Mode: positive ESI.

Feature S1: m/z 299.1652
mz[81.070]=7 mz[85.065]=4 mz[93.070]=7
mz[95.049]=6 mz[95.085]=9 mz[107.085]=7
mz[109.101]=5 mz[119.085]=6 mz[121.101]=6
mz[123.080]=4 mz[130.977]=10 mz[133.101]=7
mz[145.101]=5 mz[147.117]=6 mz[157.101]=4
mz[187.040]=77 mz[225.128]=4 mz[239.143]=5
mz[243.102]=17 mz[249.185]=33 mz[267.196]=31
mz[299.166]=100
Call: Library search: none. No confident formula. Losses from the precursor: C4H8 to 243.102. Small ions: 157.101 C12H13+, 147.117 C11H15+, 145.101 C11H13+, 133.101 C10H13+, 121.101 C9H13+, 119.085 C9H11+, 109.101 C8H13+, 107.085 C8H11+, 95.085 C7H11+, 95.049 C6H7O+, 93.070 C7H9+, 85.065 C5H9O+, 81.070 C6H9+. Eluted at 5.8 min.

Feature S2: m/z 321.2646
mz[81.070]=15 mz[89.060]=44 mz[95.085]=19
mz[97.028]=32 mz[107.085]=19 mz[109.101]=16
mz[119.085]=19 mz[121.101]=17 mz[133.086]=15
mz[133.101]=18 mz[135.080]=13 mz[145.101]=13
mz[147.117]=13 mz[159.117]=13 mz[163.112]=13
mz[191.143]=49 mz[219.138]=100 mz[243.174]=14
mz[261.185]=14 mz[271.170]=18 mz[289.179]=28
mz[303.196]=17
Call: C17H37O5+; most likely C17H36O5 as [M+H]+. No structure assigned. Likely class: Organooxygen compounds. A better scan would help confirm this. Eluted at 5.9 min.
Peak formulas, by exact mass: 163.112 C11H15O+; 159.117 C12H15+; 147.117 C11H15+; 145.101 C11H13+; 135.080 C9H11O+; 133.101 C10H13+; 121.101 C9H13+; 119.085 C9H11+; 109.101 C8H13+; 107.085 C8H11+; 97.028 C5H5O2+; 95.085 C7H11+; 81.070 C6H9+
Possible structures for C17H36O5 [M+H]+ (probability): 2-[2-[2-(2-nonoxyethoxy)ethoxy]ethoxy]ethanol, CCCCCCCCCOCCOCCOCCOCCO 0.16; not listed 0.84

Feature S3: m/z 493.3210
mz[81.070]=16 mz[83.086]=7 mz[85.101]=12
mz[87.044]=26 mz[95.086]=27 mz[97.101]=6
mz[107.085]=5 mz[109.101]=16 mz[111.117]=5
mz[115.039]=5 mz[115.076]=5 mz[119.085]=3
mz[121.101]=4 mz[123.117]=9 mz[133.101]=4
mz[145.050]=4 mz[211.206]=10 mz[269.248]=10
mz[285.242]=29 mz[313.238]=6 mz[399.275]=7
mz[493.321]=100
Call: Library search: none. Ranked ion formulas (unconfirmed): C25H49O7S+ (score 0.12, explains 100%). Small ions: 133.101 C10H13+, 123.117 C9H15+, 121.101 C9H13+, 119.085 C9H11+, 115.076 C6H11O2+, 115.039 C5H7O3+, 111.117 C8H15+, 109.101 C8H13+, 107.085 C8H11+, 97.101 C7H13+, 95.086 C7H11+, 87.044 C4H7O2+, 85.101 C6H13+, 83.086 C6H11+, 81.070 C6H9+. Eluted at 5.9 min.

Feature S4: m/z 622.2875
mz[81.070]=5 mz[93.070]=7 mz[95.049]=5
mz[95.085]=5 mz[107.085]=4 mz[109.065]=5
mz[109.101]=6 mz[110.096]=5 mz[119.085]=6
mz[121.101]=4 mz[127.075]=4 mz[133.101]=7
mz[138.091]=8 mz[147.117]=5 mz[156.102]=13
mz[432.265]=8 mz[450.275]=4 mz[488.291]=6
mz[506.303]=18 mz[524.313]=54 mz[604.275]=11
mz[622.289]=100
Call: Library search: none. No confident formula. Losses from the precursor: H2O to 604.275. Small ions: 147.117 C11H15+, 133.101 C10H13+, 121.101 C9H13+, 119.085 C9H11+, 110.096 C7H12N+, 109.101 C8H13+, 109.065 C7H9O+, 107.085 C8H11+, 95.085 C7H11+, 95.049 C6H7O+, 93.070 C7H9+, 81.070 C6H9+. Eluted at 5.9 min.

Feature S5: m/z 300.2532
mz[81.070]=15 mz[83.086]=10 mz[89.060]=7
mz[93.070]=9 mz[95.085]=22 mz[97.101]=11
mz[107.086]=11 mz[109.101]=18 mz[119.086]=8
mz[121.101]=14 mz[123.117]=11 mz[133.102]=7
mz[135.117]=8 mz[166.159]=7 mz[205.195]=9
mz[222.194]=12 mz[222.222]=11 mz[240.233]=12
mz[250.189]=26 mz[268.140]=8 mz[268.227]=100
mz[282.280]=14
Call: C17H34NO3+; most likely C17H33NO3 as [M+H]+. No structure assigned. Eluted at 5.9 min.
Peak formulas, by exact mass: 268.227 C16H30NO2+ (CH4O lost); 240.233 C15H30NO+ (C2H4O2 lost); 222.222 C15H28N+ (C2H6O3 lost); 205.195 C15H25+ (C2H9NO3 lost); 166.159 C11H20N+; 135.117 C10H15+; 133.102 C10H13+; 123.117 C9H15+; 121.101 C9H13+; 119.086 C9H11+; 109.101 C8H13+; 107.086 C8H11+; 97.101 C7H13+; 95.085 C7H11+; 93.070 C7H9+; 83.086 C6H11+; 81.070 C6H9+

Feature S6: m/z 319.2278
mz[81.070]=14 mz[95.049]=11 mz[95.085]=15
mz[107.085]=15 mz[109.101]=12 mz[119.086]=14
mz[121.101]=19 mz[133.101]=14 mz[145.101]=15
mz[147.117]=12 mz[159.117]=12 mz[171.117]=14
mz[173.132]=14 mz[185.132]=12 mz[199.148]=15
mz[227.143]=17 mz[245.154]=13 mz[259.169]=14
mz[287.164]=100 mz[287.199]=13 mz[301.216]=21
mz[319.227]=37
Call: The ion is C20H31O3+. Eluted at 6.0 min.
Peak formulas, by exact mass: 319.227 C20H31O3+ (precursor); 301.216 C20H29O2+ (H2O lost); 259.169 C17H23O2+ (C3H8O lost); 245.154 C16H21O2+ (C4H10O lost); 199.148 C15H19+; 185.132 C14H17+; 173.132 C13H17+; 171.117 C13H15+; 159.117 C12H15+; 147.117 C11H15+; 145.101 C11H13+; 133.101 C10H13+; 121.101 C9H13+; 119.086 C9H11+; 109.101 C8H13+; 107.085 C8H11+; 95.085 C7H11+; 95.049 C6H7O+; 81.070 C6H9+

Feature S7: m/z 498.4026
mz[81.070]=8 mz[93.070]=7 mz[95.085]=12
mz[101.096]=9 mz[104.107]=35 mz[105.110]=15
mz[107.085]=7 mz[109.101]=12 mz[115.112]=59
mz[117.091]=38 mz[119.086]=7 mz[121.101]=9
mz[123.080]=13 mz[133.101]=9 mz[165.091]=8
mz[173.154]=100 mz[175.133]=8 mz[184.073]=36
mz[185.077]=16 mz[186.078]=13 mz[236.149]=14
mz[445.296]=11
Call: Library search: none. No confident formula. Small ions: 133.101 C10H13+, 121.101 C9H13+, 119.086 C9H11+, 117.091 C6H13O2+, 115.112 C7H15O+, 109.101 C8H13+, 107.085 C8H11+, 104.107 C5H14NO+, 95.085 C7H11+, 93.070 C7H9+, 81.070 C6H9+. Eluted at 6.0 min.

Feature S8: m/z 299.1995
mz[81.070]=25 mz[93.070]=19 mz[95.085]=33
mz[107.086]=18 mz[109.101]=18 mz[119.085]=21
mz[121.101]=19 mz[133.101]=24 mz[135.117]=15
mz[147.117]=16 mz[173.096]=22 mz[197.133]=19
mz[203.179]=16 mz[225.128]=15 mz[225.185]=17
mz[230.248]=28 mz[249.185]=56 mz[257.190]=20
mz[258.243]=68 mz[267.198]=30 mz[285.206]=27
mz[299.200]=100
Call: The ion is C20H27O2+. Eluted at 6.0 min.
Peak formulas, by exact mass: 299.200 C20H27O2+ (precursor); 257.190 C18H25O+ (C2H2O lost); 249.185 C16H25O2+ (C4H2 lost); 225.128 C16H17O+ (C4H10O lost); 203.179 C15H23+ (C5H4O2 lost); 197.133 C15H17+; 173.096 C12H13O+; 147.117 C11H15+; 135.117 C10H15+; 133.101 C10H13+; 121.101 C9H13+; 119.085 C9H11+; 109.101 C8H13+; 107.086 C8H11+; 95.085 C7H11+; 93.070 C7H9+; 81.070 C6H9+

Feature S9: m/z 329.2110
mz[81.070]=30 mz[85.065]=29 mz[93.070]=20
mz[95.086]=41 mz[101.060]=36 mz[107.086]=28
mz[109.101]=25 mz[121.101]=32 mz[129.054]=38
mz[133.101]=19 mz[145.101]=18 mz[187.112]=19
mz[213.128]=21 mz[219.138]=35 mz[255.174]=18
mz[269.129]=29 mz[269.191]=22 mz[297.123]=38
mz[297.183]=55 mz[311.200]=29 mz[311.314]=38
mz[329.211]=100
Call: The ion is C21H29O3+. Eluted at 6.0 min.
Peak formulas, by exact mass: 329.211 C21H29O3+ (precursor); 311.200 C21H27O2+ (H2O lost); 269.191 C19H25O+ (C2H4O2 lost); 255.174 C18H23O+ (C3H6O2 lost); 219.138 C14H19O2+; 213.128 C15H17O+; 187.112 C13H15O+; 145.101 C11H13+; 133.101 C10H13+; 129.054 C6H9O3+; 121.101 C9H13+; 109.101 C8H13+; 107.086 C8H11+; 101.060 C5H9O2+; 95.086 C7H11+; 93.070 C7H9+; 85.065 C5H9O+; 81.070 C6H9+

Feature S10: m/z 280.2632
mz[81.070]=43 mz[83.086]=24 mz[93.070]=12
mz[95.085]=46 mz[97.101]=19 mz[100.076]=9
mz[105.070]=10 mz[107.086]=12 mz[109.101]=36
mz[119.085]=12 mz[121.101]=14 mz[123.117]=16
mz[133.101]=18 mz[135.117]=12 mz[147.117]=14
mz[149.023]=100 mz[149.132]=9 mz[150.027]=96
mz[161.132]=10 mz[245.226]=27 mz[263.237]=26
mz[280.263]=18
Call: Ion formula probably C18H34NO+. Eluted at 6.0 min.
Peak formulas, by exact mass: 280.263 C18H34NO+ (precursor); 263.237 C18H31O+ (NH3 lost); 245.226 C18H29+ (H2O + NH3 lost); 149.132 C11H17+; 147.117 C11H15+; 135.117 C10H15+; 133.101 C10H13+; 123.117 C9H15+; 121.101 C9H13+; 119.085 C9H11+; 109.101 C8H13+; 107.086 C8H11+; 105.070 C8H9+; 100.076 C5H10NO+; 97.101 C7H13+; 95.085 C7H11+; 93.070 C7H9+; 83.086 C6H11+; 81.070 C6H9+

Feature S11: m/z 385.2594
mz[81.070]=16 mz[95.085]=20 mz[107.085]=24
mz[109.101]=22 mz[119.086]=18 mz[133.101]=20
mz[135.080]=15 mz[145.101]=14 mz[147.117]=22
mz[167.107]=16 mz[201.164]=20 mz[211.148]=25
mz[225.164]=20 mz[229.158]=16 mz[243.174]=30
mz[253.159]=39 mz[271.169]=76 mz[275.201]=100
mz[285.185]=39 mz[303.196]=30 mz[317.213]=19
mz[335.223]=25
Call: Ion formula probably C21H37O6+. This ion alone may not settle the call. Eluted at 6.0 min.
Peak formulas, by exact mass: 335.223 C20H31O4+ (CH6O2 lost); 303.196 C19H27O3+ (C2H10O3 lost); 285.185 C19H25O2+; 275.201 C18H27O2+; 271.169 C18H23O2+; 253.159 C18H21O+; 211.148 C16H19+; 201.164 C15H21+; 167.107 C10H15O2+; 147.117 C11H15+; 145.101 C11H13+; 135.080 C9H11O+; 133.101 C10H13+; 119.086 C9H11+; 109.101 C8H13+; 107.085 C8H11+; 95.085 C7H11+; 81.070 C6H9+

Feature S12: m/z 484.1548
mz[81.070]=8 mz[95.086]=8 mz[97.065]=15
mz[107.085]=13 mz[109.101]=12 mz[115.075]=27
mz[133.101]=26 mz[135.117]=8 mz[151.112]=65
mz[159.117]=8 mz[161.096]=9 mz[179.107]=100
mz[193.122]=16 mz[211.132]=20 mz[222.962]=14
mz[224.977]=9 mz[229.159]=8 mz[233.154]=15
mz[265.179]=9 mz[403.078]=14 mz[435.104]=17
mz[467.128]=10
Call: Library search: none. No confident formula. Losses from the precursor: NH3 to 467.128. Small ions: 159.117 C12H15+, 151.112 C10H15O+, 135.117 C10H15+, 133.101 C10H13+, 115.075 C6H11O2+, 109.101 C8H13+, 107.085 C8H11+, 97.065 C6H9O+, 95.086 C7H11+, 81.070 C6H9+. Eluted at 6.1 min.

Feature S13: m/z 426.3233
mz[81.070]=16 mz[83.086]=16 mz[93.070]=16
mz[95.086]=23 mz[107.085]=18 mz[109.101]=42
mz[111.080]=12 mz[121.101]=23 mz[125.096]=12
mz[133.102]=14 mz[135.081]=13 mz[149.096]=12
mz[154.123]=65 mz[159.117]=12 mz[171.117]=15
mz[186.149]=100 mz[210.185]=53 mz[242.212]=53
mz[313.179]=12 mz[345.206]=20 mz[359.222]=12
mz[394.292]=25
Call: Ion formula probably C24H44NO5+. A better scan would help confirm this. Eluted at 6.1 min.
Peak formulas, by exact mass: 242.212 C14H28NO2+; 210.185 C13H24NO+; 186.149 C10H20NO2+; 171.117 C13H15+; 159.117 C12H15+; 154.123 C9H16NO+; 149.096 C10H13O+; 135.081 C9H11O+; 133.102 C10H13+; 125.096 C8H13O+; 121.101 C9H13+; 111.080 C7H11O+; 109.101 C8H13+; 107.085 C8H11+; 95.086 C7H11+; 93.070 C7H9+; 83.086 C6H11+; 81.070 C6H9+

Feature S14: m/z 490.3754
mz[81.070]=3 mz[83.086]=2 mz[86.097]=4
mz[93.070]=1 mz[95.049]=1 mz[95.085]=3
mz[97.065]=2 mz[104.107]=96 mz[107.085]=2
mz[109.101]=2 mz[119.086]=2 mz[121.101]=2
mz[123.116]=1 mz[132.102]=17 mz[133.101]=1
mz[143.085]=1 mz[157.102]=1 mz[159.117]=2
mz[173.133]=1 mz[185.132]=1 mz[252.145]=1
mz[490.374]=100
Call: [M+H]+ of C26H51NO7; probably LDGCC 16:0, CCCCCCCCCCCCCCCC(=O)OCC(O)COC(OCC[N+](C)(C)C)C(=O)[O-] or a near isomer. Eluted at 6.1 min.
Peak formulas, by exact mass: 490.374 C26H52NO7+ (precursor); 132.102 C6H14NO2+; 104.107 C5H14NO+
Possible structures for C26H51NO7 [M+H]+ (probability): LDGCC 16:0, CCCCCCCCCCCCCCCC(=O)OCC(O)COC(OCC[N+](C)(C)C)C(=O)[O-] 0.82; not listed 0.18

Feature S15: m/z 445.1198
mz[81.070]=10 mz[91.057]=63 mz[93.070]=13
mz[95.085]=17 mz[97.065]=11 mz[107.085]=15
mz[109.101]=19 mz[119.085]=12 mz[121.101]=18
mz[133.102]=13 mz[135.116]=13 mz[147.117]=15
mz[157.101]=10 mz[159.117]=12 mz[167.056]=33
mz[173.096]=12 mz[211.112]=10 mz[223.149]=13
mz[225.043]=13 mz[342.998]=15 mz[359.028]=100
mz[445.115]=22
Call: Ion formula probably C20H26KN2O5S+. Eluted at 6.2 min.
Peak formulas, by exact mass: 445.115 C20H26KN2O5S+ (precursor); 225.043 C11H10KN2O+; 223.149 C17H19+; 173.096 C12H13O+; 159.117 C12H15+; 157.101 C12H13+; 147.117 C11H15+; 135.116 C10H15+; 133.102 C10H13+; 121.101 C9H13+; 119.085 C9H11+; 109.101 C8H13+; 107.085 C8H11+; 97.065 C6H9O+; 95.085 C7H11+; 93.070 C7H9+; 91.057 C4H11S+; 81.070 C6H9+

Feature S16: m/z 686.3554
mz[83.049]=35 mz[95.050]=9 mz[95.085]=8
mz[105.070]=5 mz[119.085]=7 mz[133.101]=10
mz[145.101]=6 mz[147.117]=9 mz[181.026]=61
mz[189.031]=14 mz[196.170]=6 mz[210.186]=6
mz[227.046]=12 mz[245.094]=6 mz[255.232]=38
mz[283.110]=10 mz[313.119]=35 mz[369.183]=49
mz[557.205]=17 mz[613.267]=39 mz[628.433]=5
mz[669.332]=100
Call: C34H58NO9P2+; most likely C34H54O9P2 as [M+NH4]+. No structure assigned. Eluted at 6.3 min.
Peak formulas, by exact mass: 669.332 C34H55O9P2+ (NH3 lost); 613.267 C30H47O9P2+ (C4H11N lost); 557.205 C26H39O9P2+; 369.183 C19H30O5P+; 313.119 C15H22O5P+; 283.110 C14H20O4P+; 255.232 C16H31O2+; 245.094 C11H18O4P+; 227.046 C10H12O4P+; 210.186 C13H24NO+; 196.170 C12H22NO+; 189.031 C7H10O4P+; 181.026 C5H10O5P+; 147.117 C11H15+; 145.101 C11H13+; 133.101 C10H13+; 119.085 C9H11+; 105.070 C8H9+; 95.085 C7H11+; 95.050 C6H7O+; 83.049 C5H7O+

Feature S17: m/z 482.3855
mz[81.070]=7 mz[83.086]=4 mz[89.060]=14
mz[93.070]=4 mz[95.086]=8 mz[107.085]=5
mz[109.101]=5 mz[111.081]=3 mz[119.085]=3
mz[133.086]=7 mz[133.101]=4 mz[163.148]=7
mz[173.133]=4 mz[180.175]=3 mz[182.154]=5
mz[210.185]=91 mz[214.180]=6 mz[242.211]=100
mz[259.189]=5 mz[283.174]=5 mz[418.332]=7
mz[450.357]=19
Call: C28H52NO5+; most likely C28H51NO5 as [M+H]+. No structure assigned. Eluted at 6.4 min.
Peak formulas, by exact mass: 450.357 C27H48NO4+ (CH4O lost); 418.332 C26H44NO3+ (C2H8O2 lost); 259.189 C14H27O4+; 242.211 C14H28NO2+; 214.180 C12H24NO2+; 210.185 C13H24NO+; 182.154 C11H20NO+; 173.133 C13H17+; 163.148 C12H19+; 109.101 C8H13+; 107.085 C8H11+; 95.086 C7H11+; 81.070 C6H9+

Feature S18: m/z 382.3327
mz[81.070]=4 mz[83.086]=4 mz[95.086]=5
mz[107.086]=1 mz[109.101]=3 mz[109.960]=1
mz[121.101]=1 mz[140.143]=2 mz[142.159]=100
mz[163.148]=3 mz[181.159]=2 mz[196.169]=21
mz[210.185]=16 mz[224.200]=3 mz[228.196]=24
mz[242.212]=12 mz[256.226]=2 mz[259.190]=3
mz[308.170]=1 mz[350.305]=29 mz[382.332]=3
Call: Ion formula probably C23H44NO3+. A better scan would help confirm this. Eluted at 6.4 min.
Peak formulas, by exact mass: 382.332 C23H44NO3+ (precursor); 350.305 C22H40NO2+ (CH4O lost); 242.212 C14H28NO2+; 228.196 C13H26NO2+; 210.185 C13H24NO+; 196.169 C12H22NO+; 142.159 C9H20N+; 95.086 C7H11+; 83.086 C6H11+

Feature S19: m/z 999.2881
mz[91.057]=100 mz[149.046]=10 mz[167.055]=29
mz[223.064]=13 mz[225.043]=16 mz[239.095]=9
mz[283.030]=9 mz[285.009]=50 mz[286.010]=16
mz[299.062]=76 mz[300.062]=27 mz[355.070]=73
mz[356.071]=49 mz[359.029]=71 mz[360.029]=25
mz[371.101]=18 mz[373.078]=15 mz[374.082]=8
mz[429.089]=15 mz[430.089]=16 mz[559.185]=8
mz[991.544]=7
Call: Likely siloxane background ion. Eluted at 6.5 min.

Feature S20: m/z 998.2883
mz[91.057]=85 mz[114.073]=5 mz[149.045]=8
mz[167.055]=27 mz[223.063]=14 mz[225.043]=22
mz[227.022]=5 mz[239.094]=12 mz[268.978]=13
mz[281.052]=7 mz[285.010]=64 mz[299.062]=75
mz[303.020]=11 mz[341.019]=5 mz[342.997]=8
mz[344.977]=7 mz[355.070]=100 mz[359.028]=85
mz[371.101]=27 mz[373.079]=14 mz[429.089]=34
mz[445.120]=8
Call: Likely siloxane background ion. Eluted at 6.6 min.

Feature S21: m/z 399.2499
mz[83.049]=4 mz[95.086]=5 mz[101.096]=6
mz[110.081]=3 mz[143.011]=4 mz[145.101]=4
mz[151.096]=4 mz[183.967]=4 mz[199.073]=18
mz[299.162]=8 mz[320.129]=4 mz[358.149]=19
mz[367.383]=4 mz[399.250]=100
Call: C23H36NaO4+; most likely C23H36O4 as [M+Na]+. No structure assigned. This ion alone may not settle the call. Eluted at 6.7 min.
Peak formulas, by exact mass: 399.250 C23H36NaO4+ (precursor); 299.162 C17H24NaO3+; 199.073 C11H12NaO2+; 151.096 C6H15O4+; 145.101 C11H13+; 143.011 C7H4NaO2+; 101.096 C6H13O+; 95.086 C7H11+; 83.049 C5H7O+

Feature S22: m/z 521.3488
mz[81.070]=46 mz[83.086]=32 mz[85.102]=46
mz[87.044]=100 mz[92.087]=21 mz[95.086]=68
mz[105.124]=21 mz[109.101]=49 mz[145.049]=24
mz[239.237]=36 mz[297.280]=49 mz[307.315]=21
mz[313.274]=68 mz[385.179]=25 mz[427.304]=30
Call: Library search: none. Ranked ion formulas (unconfirmed): C30H49O7+ (score 0.25, explains 80%). Small ions: 109.101 C8H13+, 95.086 C7H11+, 87.044 C4H7O2+, 85.102 C6H13+, 83.086 C6H11+, 81.070 C6H9+. Eluted at 7.7 min.

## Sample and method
Source given for the study: environmental samples
Instrument: Q Exactive
Extract: solid phase extraction (PPL), methanol
Method: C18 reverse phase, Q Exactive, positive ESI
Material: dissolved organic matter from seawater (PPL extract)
Study: Lab ETNP 2017 and 2018
